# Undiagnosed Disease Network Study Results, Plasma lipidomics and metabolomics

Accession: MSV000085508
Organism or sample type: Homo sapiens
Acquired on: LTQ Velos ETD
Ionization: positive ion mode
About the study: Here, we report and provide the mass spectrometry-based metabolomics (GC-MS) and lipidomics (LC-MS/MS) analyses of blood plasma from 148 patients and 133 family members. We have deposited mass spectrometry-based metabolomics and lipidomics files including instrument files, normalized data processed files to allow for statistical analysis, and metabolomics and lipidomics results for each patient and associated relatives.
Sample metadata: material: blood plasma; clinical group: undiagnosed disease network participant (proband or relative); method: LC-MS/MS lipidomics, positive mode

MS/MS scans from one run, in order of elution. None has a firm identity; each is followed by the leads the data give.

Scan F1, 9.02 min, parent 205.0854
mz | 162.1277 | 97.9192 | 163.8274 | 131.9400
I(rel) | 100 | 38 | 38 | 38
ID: Ion formula C12H13O3+; adduct and structure open. A better scan would help confirm this.

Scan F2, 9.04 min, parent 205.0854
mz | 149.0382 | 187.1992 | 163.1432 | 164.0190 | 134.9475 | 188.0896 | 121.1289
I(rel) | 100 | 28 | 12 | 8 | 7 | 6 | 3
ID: Tentative composition C12H13O3+. A better scan would help confirm this.

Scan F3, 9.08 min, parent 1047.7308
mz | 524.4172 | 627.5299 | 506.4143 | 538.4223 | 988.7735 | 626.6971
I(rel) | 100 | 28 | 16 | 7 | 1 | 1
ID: Ion formula C52H109N2O14P2+; adduct and structure open. A better scan would help confirm this. Some main peaks are unassigned, so the spectrum may be mixed.

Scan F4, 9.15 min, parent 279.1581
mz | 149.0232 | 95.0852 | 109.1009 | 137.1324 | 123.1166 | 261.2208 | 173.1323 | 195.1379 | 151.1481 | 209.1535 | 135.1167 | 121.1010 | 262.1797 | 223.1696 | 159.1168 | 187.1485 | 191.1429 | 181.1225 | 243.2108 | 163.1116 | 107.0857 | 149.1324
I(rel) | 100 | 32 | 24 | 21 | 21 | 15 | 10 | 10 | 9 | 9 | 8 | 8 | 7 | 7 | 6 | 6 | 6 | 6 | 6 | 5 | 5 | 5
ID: C16H23O4+; most likely C16H22O4 as [M+H]+. No structure assigned. Estimated probability 0.97.
Annotated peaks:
  m/z 223.1696 C14H23O2+ (loss of C2O2)
  m/z 209.1535 C13H21O2+ (loss of C3H2O2)
  m/z 195.1379 C12H19O2+ (loss of C4H4O2)
  m/z 191.1429 C13H19O+ (loss of C3H4O3)
  m/z 187.1485 C14H19+ (loss of C2H4O4)
  m/z 181.1225 C11H17O2+ (loss of C5H6O2)
  m/z 173.1323 C13H17+
  m/z 163.1116 C11H15O+
  m/z 159.1168 C12H15+
  m/z 151.1481 C11H19+
  m/z 149.1324 C11H17+
  m/z 149.0232 C8H5O3+
  m/z 137.1324 C10H17+
  m/z 135.1167 C10H15+
  m/z 123.1166 C9H15+
  m/z 121.1010 C9H13+
  m/z 109.1009 C8H13+
  m/z 107.0857 C8H11+
  m/z 95.0852 C7H11+
Structure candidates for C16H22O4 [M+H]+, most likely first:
  Dibutyl phthalate, CCCCOC(=O)c1ccccc1C(=O)OCCCC (0.30)
  Diisobutyl phthalate, CC(C)COC(=O)c1ccccc1C(=O)OCC(C)C (0.10)
  MEHP, CCCCC(CC)COC(=O)c1ccccc1C(=O)O (0.04)
  not listed (0.56)

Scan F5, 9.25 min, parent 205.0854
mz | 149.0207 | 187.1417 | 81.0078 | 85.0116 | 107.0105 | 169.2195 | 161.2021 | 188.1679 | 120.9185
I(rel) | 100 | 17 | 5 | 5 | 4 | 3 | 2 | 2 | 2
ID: Tentative composition C12H13O3+. Some main peaks are unassigned, so the spectrum may be mixed.

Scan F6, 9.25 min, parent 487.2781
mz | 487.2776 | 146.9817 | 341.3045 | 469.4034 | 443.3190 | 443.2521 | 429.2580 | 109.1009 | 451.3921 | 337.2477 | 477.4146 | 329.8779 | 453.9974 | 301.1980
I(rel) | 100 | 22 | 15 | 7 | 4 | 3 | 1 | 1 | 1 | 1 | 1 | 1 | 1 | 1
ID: C23H45NaO7P+; most likely C23H45O7P as [M+Na]+. No structure assigned. Estimated probability 0.87.
Annotated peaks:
  m/z 487.2776 C23H45NaO7P+ (precursor)
  m/z 443.2521 C21H41NaO6P+ (loss of C2H4O)
  m/z 341.3045 C21H41O3+
  m/z 146.9817 C2H5NaO4P+
  m/z 109.1009 C8H13+
Structure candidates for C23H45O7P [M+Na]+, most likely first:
  CCCCCCCCCCCCCCCCCC(=O)OCC(O)COP1(=O)OCCO1 (in silico) (0.19)
  not listed (0.81)

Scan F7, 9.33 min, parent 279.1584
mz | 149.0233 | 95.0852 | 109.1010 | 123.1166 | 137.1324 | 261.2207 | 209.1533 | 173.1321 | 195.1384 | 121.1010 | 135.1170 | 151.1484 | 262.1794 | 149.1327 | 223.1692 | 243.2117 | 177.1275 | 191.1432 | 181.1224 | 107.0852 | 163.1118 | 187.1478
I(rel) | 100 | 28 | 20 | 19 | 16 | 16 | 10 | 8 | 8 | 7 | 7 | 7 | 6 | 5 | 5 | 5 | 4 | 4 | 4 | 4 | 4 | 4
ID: C16H23O4+; most likely C16H22O4 as [M+H]+. No structure assigned. Estimated probability 0.97.
Annotated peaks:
  m/z 223.1692 C14H23O2+ (loss of C2O2)
  m/z 209.1533 C13H21O2+ (loss of C3H2O2)
  m/z 195.1384 C12H19O2+ (loss of C4H4O2)
  m/z 191.1432 C13H19O+ (loss of C3H4O3)
  m/z 181.1224 C11H17O2+ (loss of C5H6O2)
  m/z 177.1275 C12H17O+
  m/z 173.1321 C13H17+
  m/z 151.1484 C11H19+
  m/z 149.1327 C11H17+
  m/z 149.0233 C8H5O3+
  m/z 137.1324 C10H17+
  m/z 135.1170 C10H15+
  m/z 123.1166 C9H15+
  m/z 121.1010 C9H13+
  m/z 109.1010 C8H13+
  m/z 95.0852 C7H11+
Structure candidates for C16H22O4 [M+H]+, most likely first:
  Dibutyl phthalate, CCCCOC(=O)c1ccccc1C(=O)OCCCC (0.30)
  Diisobutyl phthalate, CC(C)COC(=O)c1ccccc1C(=O)OCC(C)C (0.10)
  MEHP, CCCCC(CC)COC(=O)c1ccccc1C(=O)O (0.04)
  not listed (0.56)

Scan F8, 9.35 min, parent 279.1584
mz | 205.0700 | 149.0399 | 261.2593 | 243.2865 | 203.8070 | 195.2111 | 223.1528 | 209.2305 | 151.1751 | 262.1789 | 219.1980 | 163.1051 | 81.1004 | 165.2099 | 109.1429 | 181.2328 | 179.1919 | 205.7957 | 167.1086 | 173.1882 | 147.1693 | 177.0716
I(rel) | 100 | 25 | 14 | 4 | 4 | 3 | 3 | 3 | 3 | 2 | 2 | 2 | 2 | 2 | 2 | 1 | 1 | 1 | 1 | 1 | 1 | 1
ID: Ion formula C16H23O4+; adduct and structure open. A better scan would help confirm this. Some main peaks are unassigned, so the spectrum may be mixed.

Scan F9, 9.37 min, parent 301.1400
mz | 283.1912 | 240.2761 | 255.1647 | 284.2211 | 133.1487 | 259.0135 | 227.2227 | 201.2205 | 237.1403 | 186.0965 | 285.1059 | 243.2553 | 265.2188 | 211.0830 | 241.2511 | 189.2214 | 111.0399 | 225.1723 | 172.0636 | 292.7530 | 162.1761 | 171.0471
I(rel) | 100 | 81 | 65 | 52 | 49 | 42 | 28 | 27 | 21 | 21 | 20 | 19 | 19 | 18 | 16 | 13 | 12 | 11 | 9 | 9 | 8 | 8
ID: Tentative composition C16H22NaO4+. A better scan would help confirm this. Some main peaks are unassigned, so the spectrum may be mixed.

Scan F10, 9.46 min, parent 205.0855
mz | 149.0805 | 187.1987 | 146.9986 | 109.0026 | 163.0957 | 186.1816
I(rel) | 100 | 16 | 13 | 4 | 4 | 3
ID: Tentative composition C12H13O3+. A better scan would help confirm this. Some main peaks are unassigned, so the spectrum may be mixed.

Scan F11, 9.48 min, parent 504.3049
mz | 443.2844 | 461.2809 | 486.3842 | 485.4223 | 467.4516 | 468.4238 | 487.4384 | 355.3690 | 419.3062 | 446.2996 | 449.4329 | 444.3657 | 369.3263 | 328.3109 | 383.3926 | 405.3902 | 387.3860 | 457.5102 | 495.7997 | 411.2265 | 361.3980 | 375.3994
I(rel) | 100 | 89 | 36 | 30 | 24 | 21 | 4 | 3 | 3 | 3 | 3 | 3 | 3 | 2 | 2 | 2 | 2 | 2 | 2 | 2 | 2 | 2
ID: Ion formula C23H48NNaO7P+; adduct and structure open. A better scan would help confirm this. Some main peaks are unassigned, so the spectrum may be mixed.

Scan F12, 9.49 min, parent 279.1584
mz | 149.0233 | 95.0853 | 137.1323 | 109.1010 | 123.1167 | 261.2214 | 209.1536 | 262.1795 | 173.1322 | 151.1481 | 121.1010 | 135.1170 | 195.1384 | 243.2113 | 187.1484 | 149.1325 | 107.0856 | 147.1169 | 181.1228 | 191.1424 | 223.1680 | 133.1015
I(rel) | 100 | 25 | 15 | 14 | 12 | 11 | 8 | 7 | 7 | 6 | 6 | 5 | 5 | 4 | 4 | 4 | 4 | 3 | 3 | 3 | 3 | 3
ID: C16H23O4+; most likely C16H22O4 as [M+H]+. No structure assigned. Estimated probability 0.98.
Annotated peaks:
  m/z 209.1536 C13H21O2+ (loss of C3H2O2)
  m/z 195.1384 C12H19O2+ (loss of C4H4O2)
  m/z 173.1322 C13H17+
  m/z 151.1481 C11H19+
  m/z 149.0233 C8H5O3+
  m/z 137.1323 C10H17+
  m/z 135.1170 C10H15+
  m/z 123.1167 C9H15+
  m/z 121.1010 C9H13+
  m/z 109.1010 C8H13+
  m/z 95.0853 C7H11+
Structure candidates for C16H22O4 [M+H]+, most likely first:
  Dibutyl phthalate, CCCCOC(=O)c1ccccc1C(=O)OCCCC (0.30)
  Diisobutyl phthalate, CC(C)COC(=O)c1ccccc1C(=O)OCC(C)C (0.10)
  MEHP, CCCCC(CC)COC(=O)c1ccccc1C(=O)O (0.04)
  not listed (0.56)

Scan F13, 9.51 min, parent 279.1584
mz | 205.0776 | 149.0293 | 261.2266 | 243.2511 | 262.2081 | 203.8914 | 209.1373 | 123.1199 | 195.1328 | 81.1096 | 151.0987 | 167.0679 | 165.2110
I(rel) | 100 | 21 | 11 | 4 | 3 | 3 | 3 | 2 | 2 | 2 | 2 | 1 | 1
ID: Ion formula C16H23O4+; adduct and structure open. A better scan would help confirm this. Some main peaks are unassigned, so the spectrum may be mixed.

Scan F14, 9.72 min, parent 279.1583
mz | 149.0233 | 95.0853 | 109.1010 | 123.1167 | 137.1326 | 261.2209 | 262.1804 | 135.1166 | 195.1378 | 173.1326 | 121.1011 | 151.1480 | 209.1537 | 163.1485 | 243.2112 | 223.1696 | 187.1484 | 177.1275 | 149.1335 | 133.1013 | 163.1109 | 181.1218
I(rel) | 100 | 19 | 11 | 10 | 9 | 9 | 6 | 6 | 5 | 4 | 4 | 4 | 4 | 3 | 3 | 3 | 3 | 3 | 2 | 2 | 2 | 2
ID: C16H23O4+; most likely C16H22O4 as [M+H]+. No structure assigned. Estimated probability 0.91.
Annotated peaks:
  m/z 195.1378 C12H19O2+ (loss of C4H4O2)
  m/z 173.1326 C13H17+
  m/z 151.1480 C11H19+
  m/z 149.0233 C8H5O3+
  m/z 137.1326 C10H17+
  m/z 135.1166 C10H15+
  m/z 123.1167 C9H15+
  m/z 121.1011 C9H13+
  m/z 109.1010 C8H13+
  m/z 95.0853 C7H11+
Structure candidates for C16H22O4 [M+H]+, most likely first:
  Dibutyl phthalate, CCCCOC(=O)c1ccccc1C(=O)OCCCC (0.30)
  Diisobutyl phthalate, CC(C)COC(=O)c1ccccc1C(=O)OCC(C)C (0.07)
  MEHP, CCCCC(CC)COC(=O)c1ccccc1C(=O)O (0.05)
  not listed (0.58)

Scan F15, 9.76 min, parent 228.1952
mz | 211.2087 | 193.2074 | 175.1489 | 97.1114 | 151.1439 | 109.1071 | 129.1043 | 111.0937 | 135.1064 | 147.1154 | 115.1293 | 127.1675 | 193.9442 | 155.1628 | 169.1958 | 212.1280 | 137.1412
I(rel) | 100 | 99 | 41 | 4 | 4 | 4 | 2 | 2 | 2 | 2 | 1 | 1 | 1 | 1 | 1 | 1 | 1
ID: Ion formula C13H26NO2+; adduct and structure open. A better scan would help confirm this. Some main peaks are unassigned, so the spectrum may be mixed.

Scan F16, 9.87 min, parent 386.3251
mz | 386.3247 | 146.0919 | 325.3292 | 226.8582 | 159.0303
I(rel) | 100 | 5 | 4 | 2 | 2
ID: Tentative composition C22H44NO4+.

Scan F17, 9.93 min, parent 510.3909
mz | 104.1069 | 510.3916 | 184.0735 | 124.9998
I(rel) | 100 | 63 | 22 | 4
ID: Probably LPC O-18:0, C26H56NO6P, as [M+H]+. Estimated probability 0.76.
Annotated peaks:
  m/z 510.3916 C26H57NO6P+ (precursor)
  m/z 184.0735 C5H15NO4P+
  m/z 124.9998 C2H6O4P+
  m/z 104.1069 C5H14NO+

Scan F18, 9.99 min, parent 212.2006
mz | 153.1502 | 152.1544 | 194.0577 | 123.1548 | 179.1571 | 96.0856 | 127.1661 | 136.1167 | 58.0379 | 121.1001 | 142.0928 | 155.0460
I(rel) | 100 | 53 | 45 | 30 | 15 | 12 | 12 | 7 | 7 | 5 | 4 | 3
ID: Tentative composition C13H26NO+. Some main peaks are unassigned, so the spectrum may be mixed.

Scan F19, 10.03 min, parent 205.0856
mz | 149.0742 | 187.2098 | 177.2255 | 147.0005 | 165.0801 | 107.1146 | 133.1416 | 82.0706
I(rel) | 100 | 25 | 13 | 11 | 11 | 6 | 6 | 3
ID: Tentative composition C12H13O3+. A better scan would help confirm this. Some main peaks are unassigned, so the spectrum may be mixed.

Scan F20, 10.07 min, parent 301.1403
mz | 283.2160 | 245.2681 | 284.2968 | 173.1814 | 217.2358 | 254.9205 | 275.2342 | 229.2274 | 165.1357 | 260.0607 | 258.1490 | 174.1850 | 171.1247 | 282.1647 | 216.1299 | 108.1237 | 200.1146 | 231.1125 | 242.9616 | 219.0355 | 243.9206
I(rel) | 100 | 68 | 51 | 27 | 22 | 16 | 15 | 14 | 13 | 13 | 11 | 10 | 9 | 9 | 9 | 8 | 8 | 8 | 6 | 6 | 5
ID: Tentative composition C16H22NaO4+. A better scan would help confirm this. Some main peaks are unassigned, so the spectrum may be mixed.

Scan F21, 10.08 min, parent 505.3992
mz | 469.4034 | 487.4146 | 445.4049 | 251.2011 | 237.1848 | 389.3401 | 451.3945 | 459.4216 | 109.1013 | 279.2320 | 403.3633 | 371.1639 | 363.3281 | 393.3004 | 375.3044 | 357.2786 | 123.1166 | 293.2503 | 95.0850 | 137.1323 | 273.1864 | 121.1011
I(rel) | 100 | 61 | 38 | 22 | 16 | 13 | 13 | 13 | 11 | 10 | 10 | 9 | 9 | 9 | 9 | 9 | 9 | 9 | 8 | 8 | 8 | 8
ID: Low-mass fragments fit 137.1323 C10H17+, 123.1166 C9H15+, 121.1011 C9H13+, 109.1013 C8H13+, 95.0850 C7H11+.

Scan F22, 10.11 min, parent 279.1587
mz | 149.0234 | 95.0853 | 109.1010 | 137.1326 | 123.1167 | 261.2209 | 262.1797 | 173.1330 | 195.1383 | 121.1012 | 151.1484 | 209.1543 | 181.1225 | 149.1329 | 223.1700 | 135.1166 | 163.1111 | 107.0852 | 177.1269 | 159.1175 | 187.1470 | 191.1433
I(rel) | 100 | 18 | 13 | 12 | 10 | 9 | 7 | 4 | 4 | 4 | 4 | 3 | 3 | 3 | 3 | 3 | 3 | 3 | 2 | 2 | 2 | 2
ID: C16H23O4+; most likely C16H22O4 as [M+H]+. No structure assigned. Class: Benzene and substituted derivatives. Estimated probability 0.98.
Annotated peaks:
  m/z 195.1383 C12H19O2+ (loss of C4H4O2)
  m/z 173.1330 C13H17+
  m/z 149.0234 C8H5O3+
  m/z 137.1326 C10H17+
  m/z 123.1167 C9H15+
  m/z 109.1010 C8H13+
  m/z 95.0853 C7H11+
Structure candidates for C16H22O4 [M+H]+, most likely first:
  Dibutyl phthalate, CCCCOC(=O)c1ccccc1C(=O)OCCCC (0.30)
  Diisobutyl phthalate, CC(C)COC(=O)c1ccccc1C(=O)OCC(C)C (0.10)
  MEHP, CCCCC(CC)COC(=O)c1ccccc1C(=O)O (0.04)
  not listed (0.56)
